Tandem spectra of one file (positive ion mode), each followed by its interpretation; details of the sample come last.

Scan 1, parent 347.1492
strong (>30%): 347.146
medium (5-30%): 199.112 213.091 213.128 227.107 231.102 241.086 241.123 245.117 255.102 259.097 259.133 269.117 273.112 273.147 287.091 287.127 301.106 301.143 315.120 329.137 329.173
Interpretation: Not annotated. Retention 509 s.

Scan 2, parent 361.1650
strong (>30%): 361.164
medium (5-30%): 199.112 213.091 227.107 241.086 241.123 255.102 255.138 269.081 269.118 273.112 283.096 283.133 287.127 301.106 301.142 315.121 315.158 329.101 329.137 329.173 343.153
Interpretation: Neutral losses: C6H10O5 to 199.112. Main product ions: 255.102 C16H15O3+, 241.123 C16H17O2+, 241.086 C15H13O3+. C20H25O6+; most likely C20H24O6 as [M+H]+. No structure assigned. (p = 0.72). Retention 507 s.

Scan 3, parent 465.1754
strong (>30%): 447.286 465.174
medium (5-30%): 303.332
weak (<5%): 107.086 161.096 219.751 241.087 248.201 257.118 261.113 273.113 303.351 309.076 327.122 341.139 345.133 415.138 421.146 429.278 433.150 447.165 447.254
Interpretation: Neutral losses: CH4O to 433.150. Low-mass fragments fit 161.096 C11H13O+, 107.086 C8H11+. Retention 505 s.

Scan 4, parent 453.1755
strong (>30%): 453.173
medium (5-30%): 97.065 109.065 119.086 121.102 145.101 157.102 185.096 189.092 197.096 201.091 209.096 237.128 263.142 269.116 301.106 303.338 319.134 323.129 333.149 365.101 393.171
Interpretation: Low-mass fragments fit 157.102 C12H13+, 145.101 C11H13+, 121.102 C9H13+, 119.086 C9H11+, 109.065 C7H9O+, 97.065 C6H9O+. Retention 508 s.

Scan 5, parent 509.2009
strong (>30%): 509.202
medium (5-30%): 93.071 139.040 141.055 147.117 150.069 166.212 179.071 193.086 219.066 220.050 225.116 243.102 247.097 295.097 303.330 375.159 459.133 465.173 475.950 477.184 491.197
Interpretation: Ion formula probably C25H33O11+. A better scan would help confirm this. Retention 498 s.

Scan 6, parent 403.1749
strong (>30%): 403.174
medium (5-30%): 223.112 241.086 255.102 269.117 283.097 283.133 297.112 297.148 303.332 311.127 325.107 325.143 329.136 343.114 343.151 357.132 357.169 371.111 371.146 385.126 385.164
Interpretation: Neutral losses: H2O to 385.164, C6H12O6 to 223.112. Fragment formulas: 283.133 C18H19O3+, 283.097 C17H15O4+, 241.086 C15H13O3+. C22H27O7+; most likely C22H26O7 as [M+H]+. No structure assigned. Retention 509 s.

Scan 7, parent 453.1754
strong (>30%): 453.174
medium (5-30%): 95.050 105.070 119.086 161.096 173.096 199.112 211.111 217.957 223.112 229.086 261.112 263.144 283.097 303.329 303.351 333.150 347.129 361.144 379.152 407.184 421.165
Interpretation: Low-mass fragments fit 119.086 C9H11+, 105.070 C8H9+, 95.050 C6H7O+. Retention 503 s.

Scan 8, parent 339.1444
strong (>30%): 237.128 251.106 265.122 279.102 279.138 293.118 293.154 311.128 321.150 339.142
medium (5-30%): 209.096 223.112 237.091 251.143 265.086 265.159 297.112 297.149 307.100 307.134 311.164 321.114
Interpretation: The ion is C17H23O7+. This ion alone may not settle the call. Retention 507 s.

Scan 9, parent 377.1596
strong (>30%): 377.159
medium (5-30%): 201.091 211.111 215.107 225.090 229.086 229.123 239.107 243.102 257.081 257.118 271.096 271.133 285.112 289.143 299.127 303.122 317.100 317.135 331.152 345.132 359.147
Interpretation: Neutral losses: C6H10O5 to 215.107. Main product ions: 271.133 C17H19O3+, 257.118 C16H17O3+, 257.081 C15H13O4+. The ion is C20H25O7+. (p = 0.99). Retention 500 s.

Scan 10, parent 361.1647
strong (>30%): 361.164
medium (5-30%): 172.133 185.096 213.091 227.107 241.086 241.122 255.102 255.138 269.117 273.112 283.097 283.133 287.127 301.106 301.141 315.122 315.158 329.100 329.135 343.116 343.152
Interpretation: C20H25O6+; most likely C20H24O6 as [M+H]+. No structure assigned. A better scan would help confirm this. (p = 0.80). Retention 500 s.

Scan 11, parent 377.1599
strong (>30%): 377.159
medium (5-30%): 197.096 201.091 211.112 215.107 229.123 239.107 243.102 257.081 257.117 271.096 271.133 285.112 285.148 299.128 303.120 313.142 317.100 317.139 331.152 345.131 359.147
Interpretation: Neutral losses: C2H4O2 to 317.139, C6H10O5 to 215.107. C20H25O7+; most likely C20H24O7 as [M+H]+. No structure assigned. (p = 0.75). Retention 506 s.

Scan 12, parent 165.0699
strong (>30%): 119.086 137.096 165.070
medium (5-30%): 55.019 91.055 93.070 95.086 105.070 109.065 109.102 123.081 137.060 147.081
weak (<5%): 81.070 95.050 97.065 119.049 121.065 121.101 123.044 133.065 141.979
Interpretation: Low-mass fragments fit 91.055 C7H7+. Retention 501 s.

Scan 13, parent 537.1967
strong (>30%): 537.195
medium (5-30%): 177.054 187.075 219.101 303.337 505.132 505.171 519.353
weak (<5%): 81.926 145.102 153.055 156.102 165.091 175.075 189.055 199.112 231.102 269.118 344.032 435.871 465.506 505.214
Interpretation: Neutral losses: CH4O to 505.171. Low-mass fragments fit 156.102 C8H14NO2+, 153.055 C8H9O3+, 145.102 C11H13+. Retention 507 s.

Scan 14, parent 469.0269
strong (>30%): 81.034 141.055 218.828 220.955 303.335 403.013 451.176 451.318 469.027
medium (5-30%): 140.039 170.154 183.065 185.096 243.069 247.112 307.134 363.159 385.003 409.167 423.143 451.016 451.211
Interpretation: Low-mass fragments fit 170.154 C10H20NO+, 141.055 C7H9O3+, 81.034 C5H5O+. Retention 501 s.

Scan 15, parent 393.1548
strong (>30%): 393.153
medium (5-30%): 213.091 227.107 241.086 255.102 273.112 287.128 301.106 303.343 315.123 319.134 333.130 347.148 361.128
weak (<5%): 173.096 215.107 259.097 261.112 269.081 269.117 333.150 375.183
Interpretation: Neutral losses: C5H8O4 to 261.112, C6H12O6 to 213.091. C20H25O8+; most likely C20H24O8 as [M+H]+. No structure assigned. (p = 0.84). Retention 507 s.

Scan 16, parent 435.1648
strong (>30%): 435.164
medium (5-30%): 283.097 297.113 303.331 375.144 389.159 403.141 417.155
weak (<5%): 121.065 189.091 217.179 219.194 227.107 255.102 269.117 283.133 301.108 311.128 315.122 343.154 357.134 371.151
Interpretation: Neutral losses: H2O to 417.155, CH4O to 403.141, CH2O2 to 389.159, C2H4O2 to 375.144. C22H27O9+; most likely C22H26O9 as [M+H]+. No structure assigned. (p = 0.83). Retention 507 s.

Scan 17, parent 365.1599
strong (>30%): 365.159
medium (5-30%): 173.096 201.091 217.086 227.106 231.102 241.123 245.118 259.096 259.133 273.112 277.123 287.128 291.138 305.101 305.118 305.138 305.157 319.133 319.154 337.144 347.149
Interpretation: Neutral losses: H2O to 347.149. Assigned ions: 305.138 C17H21O5+, 287.128 C17H19O4+, 273.112 C16H17O4+, 231.102 C14H15O3+. C19H25O7+; most likely C19H24O7 as [M+H]+. No structure assigned. (p = 0.75). Retention 505 s.

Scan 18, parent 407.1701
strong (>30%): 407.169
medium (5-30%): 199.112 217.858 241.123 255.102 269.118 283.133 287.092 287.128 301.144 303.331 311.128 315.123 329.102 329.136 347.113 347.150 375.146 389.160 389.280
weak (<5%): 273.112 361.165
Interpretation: Neutral losses: H2O to 389.160, CH4O to 375.146, CH2O2 to 361.165, C2H4O2 to 347.150. The ion is C21H27O8+. (p = 0.93). Retention 504 s.

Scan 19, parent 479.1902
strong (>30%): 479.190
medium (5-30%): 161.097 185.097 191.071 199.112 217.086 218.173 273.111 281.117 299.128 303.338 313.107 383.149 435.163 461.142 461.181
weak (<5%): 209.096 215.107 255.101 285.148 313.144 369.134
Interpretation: Neutral losses: H2O to 461.181, C6H12O6 to 299.128. Ion formula probably C24H31O10+. This ion alone may not settle the call. (p = 0.65). Retention 497 s.

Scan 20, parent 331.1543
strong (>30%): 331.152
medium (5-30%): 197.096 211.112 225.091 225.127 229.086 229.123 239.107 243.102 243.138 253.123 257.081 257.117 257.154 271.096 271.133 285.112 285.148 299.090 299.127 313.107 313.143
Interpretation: Neutral losses: C2H4O2 to 271.133, C2H2O3 to 257.154. Retention 504 s.

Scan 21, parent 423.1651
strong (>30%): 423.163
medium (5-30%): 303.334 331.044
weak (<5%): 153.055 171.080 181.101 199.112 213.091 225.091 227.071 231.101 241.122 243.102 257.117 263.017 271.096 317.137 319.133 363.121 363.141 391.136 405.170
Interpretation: Neutral losses: C6H12O6 to 243.102. Low-mass fragments fit 171.080 C12H11O+, 153.055 C8H9O3+. Retention 506 s.

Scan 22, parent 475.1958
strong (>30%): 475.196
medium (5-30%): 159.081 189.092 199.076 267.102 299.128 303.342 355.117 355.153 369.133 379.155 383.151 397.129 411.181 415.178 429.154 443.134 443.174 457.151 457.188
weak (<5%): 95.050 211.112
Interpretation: Neutral losses: C2H6O to 429.154, CH2O2 + H2O to 411.181. Main product ions: 457.188 C25H29O8+, 429.154 C23H25O8+, 415.178 C23H27O7+. Ion formula probably C25H31O9+. (p = 0.81). Retention 509 s.

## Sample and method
Listed for the study as a whole: Synechococcus, environmental samples
Acquired on: Orbitrap QExactive HF
Preparation in this study: Solid-phase extracted DOM and algal extracts, reversed-phase LC, Orbitrap Q Exactive HF, positive mode MS2.
Sample: material: mixture of algal extract and marine DOM
Title: DOM Interlab-LCMS 2021 - lab15
